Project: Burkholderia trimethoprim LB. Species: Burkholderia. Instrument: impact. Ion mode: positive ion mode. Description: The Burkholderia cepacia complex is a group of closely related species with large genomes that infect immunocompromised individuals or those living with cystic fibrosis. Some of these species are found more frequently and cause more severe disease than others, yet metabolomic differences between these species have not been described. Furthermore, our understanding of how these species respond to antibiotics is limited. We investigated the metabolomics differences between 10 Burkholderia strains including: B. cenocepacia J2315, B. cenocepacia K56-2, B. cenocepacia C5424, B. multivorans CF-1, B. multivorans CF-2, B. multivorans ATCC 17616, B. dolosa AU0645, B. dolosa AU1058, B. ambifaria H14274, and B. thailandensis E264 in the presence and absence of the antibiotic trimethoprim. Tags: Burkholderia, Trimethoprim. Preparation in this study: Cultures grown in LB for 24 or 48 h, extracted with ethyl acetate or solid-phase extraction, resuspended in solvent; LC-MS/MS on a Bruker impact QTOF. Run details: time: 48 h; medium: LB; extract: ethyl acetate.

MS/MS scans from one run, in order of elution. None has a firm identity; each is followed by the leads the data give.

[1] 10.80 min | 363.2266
add_peak(81.0690, 6) (C6H9+)
add_peak(85.1007, 6) (C6H13+ (*CCCCCC))
add_peak(88.0388, 12) (C3H6NO2+)
add_peak(94.0643, 53) (C6H8N+ (*c1ccccc1N))
add_peak(95.0683, 4)
add_peak(95.0847, 9) (C7H11+)
add_peak(99.0074, 10) (C4H3O3+)
add_peak(104.0485, 4) (C7H6N+)
add_peak(118.0646, 11) (C8H8N+)
add_peak(120.0438, 47) (C7H6NO+ (*C(=O)c1ccccc1N))
add_peak(121.0471, 3)
add_peak(132.0439, 6) (C8H6NO+)
add_peak(136.0750, 28) (C8H10NO+ (*CC(=O)c1ccccc1N))
add_peak(137.0781, 4)
add_peak(146.0593, 100) (C9H8NO+)
add_peak(147.0627, 8)
add_peak(150.0542, 11) (C8H8NO2+)
add_peak(155.1424, 13) (C10H19O+ (*C(=O)CCCCCCCCC))
add_peak(163.0854, 16) (C9H11N2O+)
add_peak(164.0692, 3)
add_peak(172.1688, 44) (C10H22NO+ (*NC(=O)CCCCCCCCC))
add_peak(173.1720, 5)
add_peak(174.0542, 41) (C10H8NO2+ loss of C10H23NO2)
add_peak(175.0589, 3)
add_peak(191.0808, 9) (C10H11N2O2+ loss of C10H20O2)
add_peak(192.0649, 46) (C10H10NO3+ (*C(CC(=O)c1ccccc1N)C(=O)O))
add_peak(193.0681, 5)
add_peak(209.0914, 35) (C10H13N2O3+ (*NC(CC(=O)c1ccccc1N)C(=O)O))
add_peak(210.0939, 3)
add_peak(270.1694, 36) (C14H24NO4+ (*C(=O)CC(NC(=O)CCCCCCCCC)C(=O)O))
add_peak(271.1730, 6)
add_peak(345.2152, 5) (C20H29N2O3+ loss of H2O)
add_peak(346.2041, 7)
add_peak(363.2277, 16) (C20H31N2O4+ precursor)
Annotation: Likely 4-(2-aminophenyl)-2-(decanoylamino)-4-oxobutanoic acid, CCCCCCCCCC(=O)NC(CC(=O)c1ccccc1N)C(=O)O (C20H30N2O4, [M+H]+). Estimated probability 0.77.
Ranked candidates for C20H30N2O4 [M+H]+: 77% 4-(2-aminophenyl)-2-(decanoylamino)-4-oxobutanoic acid, CCCCCCCCCC(=O)NC(CC(=O)c1ccccc1N)C(=O)O; 23% something else

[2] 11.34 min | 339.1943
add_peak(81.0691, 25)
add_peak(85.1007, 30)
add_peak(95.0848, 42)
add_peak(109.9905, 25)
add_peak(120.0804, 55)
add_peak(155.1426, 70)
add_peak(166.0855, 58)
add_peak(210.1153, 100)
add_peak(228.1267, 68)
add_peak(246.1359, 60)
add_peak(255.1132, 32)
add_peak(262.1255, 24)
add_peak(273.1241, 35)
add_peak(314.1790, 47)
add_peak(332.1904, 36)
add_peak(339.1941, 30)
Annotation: Fragments with one fitting formula: 120.0804 C8H10N+, 95.0848 C7H11+, 85.1007 C6H13+, 81.0691 C6H9+. Possible markers: 120.0804 (phenylalanine immonium). No formula scored well. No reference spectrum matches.

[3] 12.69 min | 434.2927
add_peak(71.0853, 4) (C5H11+)
add_peak(74.0050, 8) (C2H4NS+)
add_peak(75.0436, 3)
add_peak(76.0209, 3)
add_peak(81.0700, 4)
add_peak(83.0848, 3)
add_peak(85.1009, 4) (C6H13+)
add_peak(87.0262, 3)
add_peak(89.0050, 21) (C3H5OS+)
add_peak(95.0851, 8) (C7H11+)
add_peak(104.9997, 3)
add_peak(107.0153, 17) (C3H7O2S+)
add_peak(109.1004, 5) (C8H13+)
add_peak(114.0362, 5) (C5H8NS+)
add_peak(115.0209, 3)
add_peak(120.0107, 45) (C3H6NO2S+)
add_peak(122.0265, 11) (C3H8NO2S+)
add_peak(132.0472, 10) (C5H10NOS+)
add_peak(133.0312, 9) (C5H9O2S+)
add_peak(150.0580, 5) (C5H12NO2S+)
add_peak(160.0422, 11) (C6H10NO2S+)
add_peak(161.0259, 7) (C6H9O3S+)
add_peak(178.0524, 20) (C6H12NO3S+)
add_peak(179.0368, 100) (C6H11O4S+)
add_peak(180.0399, 6)
add_peak(181.0352, 4)
add_peak(196.0632, 65) (C6H14NO4S+)
add_peak(197.0673, 6)
add_peak(256.2624, 5) (C16H34NO+ loss of C6H10O4S)
add_peak(280.2631, 6) (C18H34NO+ loss of C4H10O4S)
add_peak(313.2734, 5) (C19H37O3+ loss of C3H7NO2S)
add_peak(326.2691, 23) (C19H36NO3+ loss of C3H8O2S)
add_peak(327.2719, 3)
add_peak(358.2404, 43) (C19H36NO3S+ loss of C3H8O2)
add_peak(359.2443, 8)
add_peak(434.2927, 23) (C22H44NO5S+ precursor)
Annotation: [M+H]+ of C22H43NO5S; a weak lead is CCCCCCCCCCCCCCCC(=O)NC(CSCC(O)CO)C(=O)O or something close to it. Class: Carboxylic acids and derivatives. Estimated probability 0.60.
Ranked candidates for C22H43NO5S [M+H]+: 60% CCCCCCCCCCCCCCCC(=O)NC(CSCC(O)CO)C(=O)O; 5% CCCCCCCCCCCCCCCC(=O)NC(CSC(CO)CO)C(=O)O; 35% something else

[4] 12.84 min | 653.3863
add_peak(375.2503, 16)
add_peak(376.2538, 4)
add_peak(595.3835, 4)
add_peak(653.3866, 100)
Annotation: Best ion formula, uncertain: C32H59O13+. What was isolated is the M+2 isotope of that ion.

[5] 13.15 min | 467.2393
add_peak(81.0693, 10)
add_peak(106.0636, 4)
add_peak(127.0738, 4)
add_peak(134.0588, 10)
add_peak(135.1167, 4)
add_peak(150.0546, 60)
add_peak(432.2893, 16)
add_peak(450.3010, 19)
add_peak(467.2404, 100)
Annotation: Best ion formula, uncertain: C26H36NaO6+. This ion alone may not settle the call.

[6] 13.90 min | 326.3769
add_peak(186.2198, 25) (C12H28N+ loss of C10H20)
add_peak(187.2231, 4)
add_peak(326.3772, 100) (C22H48N+ precursor)
Annotation: [M]+ of C22H48N: Didecyl-dimethylammonium, CCCCCCCCCC[N+](C)(C)CCCCCCCCCC, or an isomer much like it. Class: Organonitrogen compounds. Estimated probability 0.96.
Ranked candidates for C22H48N [M]+: 96% Didecyl-dimethylammonium, CCCCCCCCCC[N+](C)(C)CCCCCCCCCC; 4% something else

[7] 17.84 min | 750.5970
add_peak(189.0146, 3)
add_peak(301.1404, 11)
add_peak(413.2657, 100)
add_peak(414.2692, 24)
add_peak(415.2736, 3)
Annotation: Candidate ion formulas, none certain: C41H85NO8P+ (93% of fragment height). The first would be C41H84NO8P as [M+H]+. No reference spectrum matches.

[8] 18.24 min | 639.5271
add_peak(70.0644, 36) (C4H8N+)
add_peak(83.0845, 3)
add_peak(97.0750, 4)
add_peak(97.1005, 2)
add_peak(113.0702, 4)
add_peak(114.0538, 3)
add_peak(115.0862, 100) (C5H11N2O+)
add_peak(116.0698, 38) (C5H10NO2+)
add_peak(116.0877, 10)
add_peak(117.0731, 2)
add_peak(121.1000, 2)
add_peak(133.0962, 11) (C5H13N2O2+)
add_peak(141.0651, 3)
add_peak(159.0751, 8) (C6H11N2O3+)
add_peak(209.1890, 5) (C14H25O+)
add_peak(277.2635, 2)
add_peak(305.2594, 5)
add_peak(323.2698, 7)
add_peak(324.2534, 19)
add_peak(325.2581, 4)
add_peak(333.2897, 2)
add_peak(341.2801, 4)
add_peak(351.3014, 2)
add_peak(352.2851, 7) (C21H38NO3+)
add_peak(639.5316, 10) (C37H71N2O6+ precursor)
Annotation: C37H71N2O6+; most likely C37H70N2O6 as [M+H]+. No structure assigned. Class: Carboxylic acids and derivatives. Estimated probability 0.88.

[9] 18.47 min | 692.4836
add_peak(71.0844, 12) (C5H11+)
add_peak(81.0695, 13) (C6H9+)
add_peak(83.0846, 6) (C6H11+)
add_peak(85.1005, 16) (C6H13+)
add_peak(95.0848, 36) (C7H11+)
add_peak(97.1003, 14) (C7H13+)
add_peak(99.1157, 5) (C7H15+)
add_peak(109.1002, 25) (C8H13+)
add_peak(111.1156, 9) (C8H15+)
add_peak(123.1164, 15) (C9H15+)
add_peak(137.1313, 8) (C10H17+)
add_peak(155.0094, 5) (C3H8O5P+)
add_peak(211.2052, 23) (C14H27O+)
add_peak(229.2144, 9) (C14H29O2+)
add_peak(239.2374, 6)
add_peak(282.2798, 5)
add_peak(285.2427, 19)
add_peak(313.2365, 6) (C18H33O4+)
add_peak(313.2729, 6) (C19H37O3+)
add_peak(341.2693, 8) (C23H35NO+•)
add_peak(551.4670, 79) (C34H63O5+ loss of C2H8NO4P)
add_peak(552.4708, 25)
add_peak(692.4866, 100) (C36H71NO9P+ precursor)
Annotation: [M+H]+ of C36H70NO9P; a weak lead is CCCCCCCCCCCCCC(=O)NCCOP(=O)(O)OCC(COC(=O)CCCCCCCCCCCC)OC(=O)CCC or something close to it. Class: Glycerophospholipids. Estimated probability 0.52.

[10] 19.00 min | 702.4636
add_peak(71.0847, 11) (C5H11+)
add_peak(81.0692, 18) (C6H9+)
add_peak(83.0846, 12) (C6H11+)
add_peak(85.1001, 14) (C6H13+)
add_peak(95.0846, 34) (C7H11+)
add_peak(97.1000, 11) (C7H13+)
add_peak(109.1002, 26) (C8H13+)
add_peak(120.9646, 11)
add_peak(123.1156, 14) (C9H15+)
add_peak(155.0094, 9)
add_peak(239.2363, 25) (C16H31O+)
add_peak(257.2468, 11) (C16H33O2+)
add_peak(282.2786, 10) (C18H36NO+)
add_peak(313.2729, 30) (C19H37O3+)
add_peak(327.2512, 10) (C19H35O4+)
add_peak(565.4829, 100)
add_peak(566.4847, 15)
add_peak(702.4679, 35) (C35H70NNaO9P+ precursor)
Annotation: Tentatively the lipid PE 30:0;O (C35H70NO9P, [M+Na]+). This ion alone may not settle the call. Estimated probability 0.84.

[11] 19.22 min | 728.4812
add_peak(95.0844, 5) (C7H11+)
add_peak(109.1014, 6) (C8H13+)
add_peak(120.9656, 33)
add_peak(145.9970, 6) (C2H6NNaO3P+)
add_peak(164.0077, 18) (C2H8NNaO4P+)
add_peak(239.2368, 6) (C16H31O+)
add_peak(313.2763, 5) (C22H35N+•)
add_peak(319.2604, 12)
add_peak(415.2231, 16) (C21H36O6P+)
add_peak(565.4831, 11) (C35H65O5+ loss of C2H7NNaO4P)
add_peak(566.4887, 5)
add_peak(587.4672, 7)
add_peak(685.4421, 10) (C35H67NaO9P+ loss of C2H5N)
add_peak(728.4849, 100) (C37H72NNaO9P+ precursor)
Annotation: Best ion formula, uncertain: C37H72NNaO9P+. Estimated probability 0.59.

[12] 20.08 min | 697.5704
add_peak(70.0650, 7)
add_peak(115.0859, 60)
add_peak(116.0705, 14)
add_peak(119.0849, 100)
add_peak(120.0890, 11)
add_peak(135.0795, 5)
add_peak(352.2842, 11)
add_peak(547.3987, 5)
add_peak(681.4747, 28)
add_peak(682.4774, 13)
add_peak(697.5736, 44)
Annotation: Fragments with one fitting formula: 119.0849 C9H11+, 116.0705 C5H10NO2+, 115.0859 C5H11N2O+, 70.0650 C4H8N+. Candidate ion formulas, none certain: C40H77N2O7+ (75% of fragment height). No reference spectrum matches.

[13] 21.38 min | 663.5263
add_peak(70.0644, 22) (C4H8N+)
add_peak(113.0700, 2)
add_peak(115.0860, 100) (C5H11N2O+)
add_peak(116.0698, 25) (C5H10NO2+)
add_peak(133.0962, 7) (C5H13N2O2+)
add_peak(137.0676, 7) (C5H10N2NaO+)
add_peak(141.0645, 3)
add_peak(159.0771, 6) (C9H12NaO+)
add_peak(237.2208, 4)
add_peak(305.2949, 3)
add_peak(333.2899, 6) (C21H37N2O+)
add_peak(351.2992, 6)
add_peak(352.2845, 16)
add_peak(369.3098, 5)
add_peak(663.5300, 9) (C37H72N2NaO6+ precursor)
Annotation: C37H72N2NaO6+; most likely C37H72N2O6 as [M+Na]+. No structure assigned. Class: Carboxylic acids and derivatives. This ion alone may not settle the call. Estimated probability 0.72.

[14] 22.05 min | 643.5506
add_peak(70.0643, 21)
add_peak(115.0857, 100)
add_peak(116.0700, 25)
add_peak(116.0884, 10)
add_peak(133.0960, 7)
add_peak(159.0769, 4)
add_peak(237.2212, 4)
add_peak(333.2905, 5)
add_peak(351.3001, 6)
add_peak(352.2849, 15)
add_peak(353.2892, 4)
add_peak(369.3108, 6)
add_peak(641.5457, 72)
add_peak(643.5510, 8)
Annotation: Best ion formula, uncertain: C37H73N2O6+. What was isolated is the M+2 isotope of that ion. Estimated probability 0.65.

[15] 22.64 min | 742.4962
add_peak(81.0680, 6)
add_peak(95.0846, 9) (C7H11+)
add_peak(97.1002, 5) (C7H13+)
add_peak(109.1007, 8) (C8H13+)
add_peak(120.9653, 22)
add_peak(164.0071, 17) (C2H8NNaO4P+)
add_peak(239.2360, 7) (C16H31O+)
add_peak(319.2601, 8)
add_peak(415.2211, 16)
add_peak(579.4980, 9) (C36H67O5+ loss of C2H7NNaO4P)
add_peak(601.4810, 7)
add_peak(605.5128, 16)
add_peak(699.4581, 8) (C36H69NaO9P+ loss of C2H5N)
add_peak(742.4973, 100) (C38H74NNaO9P+ precursor)
Annotation: Best ion formula, uncertain: C38H74NNaO9P+. Class: Glycerophospholipids. Estimated probability 0.76.
